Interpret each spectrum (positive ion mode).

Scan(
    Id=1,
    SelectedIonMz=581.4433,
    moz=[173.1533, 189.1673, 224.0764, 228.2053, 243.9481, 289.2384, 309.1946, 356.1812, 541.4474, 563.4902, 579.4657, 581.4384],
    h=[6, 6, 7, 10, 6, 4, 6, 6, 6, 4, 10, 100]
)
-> Ion formula C32H62NaO7+; adduct and structure open. Another ion of the same compound would help confirm this. Retention 9.4 min.

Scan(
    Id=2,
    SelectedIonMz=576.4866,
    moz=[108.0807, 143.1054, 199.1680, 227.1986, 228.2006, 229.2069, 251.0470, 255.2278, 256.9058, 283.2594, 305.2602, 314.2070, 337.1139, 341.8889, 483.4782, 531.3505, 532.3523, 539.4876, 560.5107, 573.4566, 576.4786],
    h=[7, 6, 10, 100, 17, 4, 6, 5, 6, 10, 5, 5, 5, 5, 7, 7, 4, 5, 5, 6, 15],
    annotation=["", "C8H15O2+", "C12H23O2+", "C14H27O2+", "", "", "", "C16H31O2+", "", "C18H35O2+", "", "", "", "", "C31H63O3+ (loss of CH3NO4)", "", "", "", "", "", "precursor"]
)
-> Tentatively CCCCCCCCCCCC(=O)OCCOCCOCCOCCOC(=O)CCCCCCCCCCC or a related isomer (C32H62O7, [M+NH4]+). Likely class: Glycerolipids. Estimated probability 0.61. Retention 9.4 min.
Structure candidates for C32H62O7 [M+NH4]+, most likely first: CCCCCCCCCCCC(=O)OCCOCCOCCOCCOC(=O)CCCCCCCCCCC (61%) | none of these (39%)

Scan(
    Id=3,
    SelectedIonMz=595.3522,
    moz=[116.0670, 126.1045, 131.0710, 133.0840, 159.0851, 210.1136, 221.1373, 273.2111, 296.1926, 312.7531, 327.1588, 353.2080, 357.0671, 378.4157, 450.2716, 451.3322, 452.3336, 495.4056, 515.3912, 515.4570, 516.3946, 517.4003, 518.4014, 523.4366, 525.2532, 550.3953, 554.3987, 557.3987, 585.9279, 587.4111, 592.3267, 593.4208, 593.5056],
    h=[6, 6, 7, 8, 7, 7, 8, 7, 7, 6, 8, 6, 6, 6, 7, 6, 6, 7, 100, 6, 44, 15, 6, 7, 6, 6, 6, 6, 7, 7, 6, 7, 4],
    annotation=["", "", "C6H11O3+", "C6H13O3+", "", "", "C10H21O5+", "", "", "", "", "", "", "", "", "", "", "", "C27H56NaO7+ (loss of SO3)", "", "", "", "", "", "", "", "", "", "", "", "", "", ""]
)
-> Best ion formula, uncertain: C27H56NaO10S+. Another ion of the same compound would help confirm this. Estimated probability 0.54. Retention 8.2 min.

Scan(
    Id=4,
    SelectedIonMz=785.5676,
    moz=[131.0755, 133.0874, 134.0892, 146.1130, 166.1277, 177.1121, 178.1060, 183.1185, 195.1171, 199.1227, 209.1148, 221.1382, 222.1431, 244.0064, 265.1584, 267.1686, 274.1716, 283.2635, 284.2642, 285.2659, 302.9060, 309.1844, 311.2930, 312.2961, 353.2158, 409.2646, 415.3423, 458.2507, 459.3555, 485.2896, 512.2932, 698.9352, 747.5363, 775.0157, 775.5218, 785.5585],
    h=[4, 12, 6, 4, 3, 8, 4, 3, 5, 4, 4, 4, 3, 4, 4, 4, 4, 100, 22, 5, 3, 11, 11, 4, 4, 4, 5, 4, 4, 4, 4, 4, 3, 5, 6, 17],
    annotation=["", "", "", "", "", "C8H17O4+", "", "", "C15H15+", "", "", "C10H21O5+", "", "", "", "", "", "C18H35O2+", "", "", "", "C21H25O2+", "C20H39O2+", "", "C16H33O8+", "", "C24H47O5+", "", "", "", "", "", "", "", "", "precursor"]
)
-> Tentatively CCCCCCCCCCCCCCCC(=O)OCCOCCOCCOCCOCCOCCOCCOCCOCCOCCOCCOCCO or a related isomer (C40H80O14, [M+H]+). This scan alone may not settle the call. Estimated probability 0.59. Retention 7.5 min.
Structure candidates for C40H80O14 [M+H]+, most likely first: CCCCCCCCCCCCCCCC(=O)OCCOCCOCCOCCOCCOCCOCCOCCOCCOCCOCCOCCO (59%) | none of these (41%)

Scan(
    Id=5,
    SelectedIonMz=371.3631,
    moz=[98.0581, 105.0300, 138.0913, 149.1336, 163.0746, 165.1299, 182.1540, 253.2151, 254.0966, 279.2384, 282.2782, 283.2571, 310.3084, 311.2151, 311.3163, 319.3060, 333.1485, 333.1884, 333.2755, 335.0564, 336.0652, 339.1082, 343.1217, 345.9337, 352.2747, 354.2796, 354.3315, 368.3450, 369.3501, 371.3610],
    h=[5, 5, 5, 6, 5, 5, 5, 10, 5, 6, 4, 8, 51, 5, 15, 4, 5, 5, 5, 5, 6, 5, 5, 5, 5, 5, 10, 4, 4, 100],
    annotation=["C5H8NO+", "", "C8H12NO+", "", "", "", "C11H20NO+ (loss of C11H27NO)", "", "", "", "C18H36NO+ (loss of C4H11NO)", "", "C20H40NO+ (loss of C2H7NO)", "", "", "C21H39N2+ (loss of CH8O2)", "", "", "", "", "", "", "", "", "", "", "C22H44NO2+ (loss of NH3)", "", "", "precursor"]
)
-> Best ion formula, uncertain: C22H47N2O2+. Estimated probability 0.81. Retention 6.0 min.

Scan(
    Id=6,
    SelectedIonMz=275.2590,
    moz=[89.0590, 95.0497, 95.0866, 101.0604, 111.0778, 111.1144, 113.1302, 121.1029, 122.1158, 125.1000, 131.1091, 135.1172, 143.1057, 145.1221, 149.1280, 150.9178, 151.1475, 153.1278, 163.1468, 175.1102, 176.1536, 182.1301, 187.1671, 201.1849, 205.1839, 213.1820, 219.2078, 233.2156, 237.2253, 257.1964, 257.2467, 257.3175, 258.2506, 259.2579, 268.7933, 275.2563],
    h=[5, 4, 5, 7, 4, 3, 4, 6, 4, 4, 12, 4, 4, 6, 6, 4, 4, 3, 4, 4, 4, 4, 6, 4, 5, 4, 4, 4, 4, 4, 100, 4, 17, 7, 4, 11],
    annotation=["", "", "C7H11+ (loss of C9H24O3)", "C5H9O2+ (loss of C11H26O)", "", "", "", "", "", "", "", "", "C8H15O2+ (loss of C8H20O)", "C8H17O2+ (loss of C8H18O)", "", "", "C11H19+ (loss of C5H16O3)", "", "", "", "", "", "C11H23O2+ (loss of C5H12O)", "", "", "", "", "", "", "", "C16H33O2+ (loss of H2O)", "", "", "", "", "precursor"]
)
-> Ion C16H35O3+, likely [M+H]+ of C16H34O3; structure open. This scan alone may not settle the call. Estimated probability 0.77. Retention 1.5 min.

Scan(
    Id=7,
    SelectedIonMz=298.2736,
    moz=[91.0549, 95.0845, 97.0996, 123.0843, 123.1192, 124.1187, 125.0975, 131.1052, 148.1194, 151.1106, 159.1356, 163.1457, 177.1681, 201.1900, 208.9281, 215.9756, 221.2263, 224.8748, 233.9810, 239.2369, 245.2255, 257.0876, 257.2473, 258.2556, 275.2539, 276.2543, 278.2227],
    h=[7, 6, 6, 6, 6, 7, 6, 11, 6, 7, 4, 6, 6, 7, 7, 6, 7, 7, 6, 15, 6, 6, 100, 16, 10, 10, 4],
    annotation=["C7H7+", "C7H11+", "C7H13+", "", "", "", "", "C7H15O2+ (loss of C11H21N)", "", "C10H15O+ (loss of C8H21NO)", "C9H19O2+ (loss of C9H17N)", "C12H19+ (loss of C6H17NO2)", "", "", "", "", "C16H29+ (loss of C2H7NO2)", "", "", "C16H31O+ (loss of C2H5NO)", "C18H29+ (loss of 2 H2O + NH3)", "", "C16H33O2+ (loss of C2H3N)", "", "", "", ""]
)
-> Best ion formula, uncertain: C18H36NO2+. Estimated probability 0.85. Retention 6.2 min.

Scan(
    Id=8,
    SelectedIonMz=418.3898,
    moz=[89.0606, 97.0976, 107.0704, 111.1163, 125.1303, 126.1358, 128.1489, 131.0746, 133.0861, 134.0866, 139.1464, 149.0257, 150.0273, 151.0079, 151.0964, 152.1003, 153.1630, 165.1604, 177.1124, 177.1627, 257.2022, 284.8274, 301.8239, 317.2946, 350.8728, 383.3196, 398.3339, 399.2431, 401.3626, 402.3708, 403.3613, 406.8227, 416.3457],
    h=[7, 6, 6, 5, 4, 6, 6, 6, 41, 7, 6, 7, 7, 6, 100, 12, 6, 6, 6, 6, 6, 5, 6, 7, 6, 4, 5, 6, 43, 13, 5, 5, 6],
    annotation=["", "", "C4H11O3+", "C8H15+", "C9H17+", "", "", "", "", "", "C10H19+", "", "", "", "C6H15O4+", "", "C11H21+", "", "", "C13H21+", "", "", "", "", "", "", "", "", "C24H49O4+ (loss of NH3)", "", "", "", ""]
)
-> Tentatively 2-[2-[2-[(Z)-octadec-9-enoxy]ethoxy]ethoxy]ethanol, CCCCCCCCC=CCCCCCCCCOCCOCCOCCO or a related isomer (C24H48O4, [M+NH4]+). Likely class: Organooxygen compounds. Estimated probability 0.59. Retention 8.1 min.
Structure candidates for C24H48O4 [M+NH4]+, most likely first: 2-[2-[2-[(Z)-octadec-9-enoxy]ethoxy]ethoxy]ethanol, CCCCCCCCC=CCCCCCCCCOCCOCCOCCO (59%) | none of these (41%)

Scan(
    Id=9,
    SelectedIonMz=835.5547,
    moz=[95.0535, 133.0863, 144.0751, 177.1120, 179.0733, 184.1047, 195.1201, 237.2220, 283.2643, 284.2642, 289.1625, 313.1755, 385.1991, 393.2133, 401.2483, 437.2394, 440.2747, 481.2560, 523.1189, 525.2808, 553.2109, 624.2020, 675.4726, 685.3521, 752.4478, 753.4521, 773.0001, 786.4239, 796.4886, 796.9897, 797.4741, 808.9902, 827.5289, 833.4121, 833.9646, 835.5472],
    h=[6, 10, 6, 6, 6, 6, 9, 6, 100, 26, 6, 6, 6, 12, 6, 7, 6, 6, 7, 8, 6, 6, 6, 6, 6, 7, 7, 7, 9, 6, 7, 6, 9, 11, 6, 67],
    annotation=["", "C6H13O3+", "", "C8H17O4+", "", "", "C8H19O5+", "C16H29O+", "C18H35O2+", "", "C14H25O6+", "", "", "", "", "", "C27H38NO4+", "C22H41O11+", "", "", "", "", "", "", "", "", "", "", "", "", "", "", "", "", "", "precursor"]
)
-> Best ion formula, uncertain: C42H79N2O14+. Estimated probability 0.85. Retention 6.8 min.

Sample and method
Organism or sample type: Homo sapiens
Acquired on: maXis
Sample metadata: material: skin swab
Study: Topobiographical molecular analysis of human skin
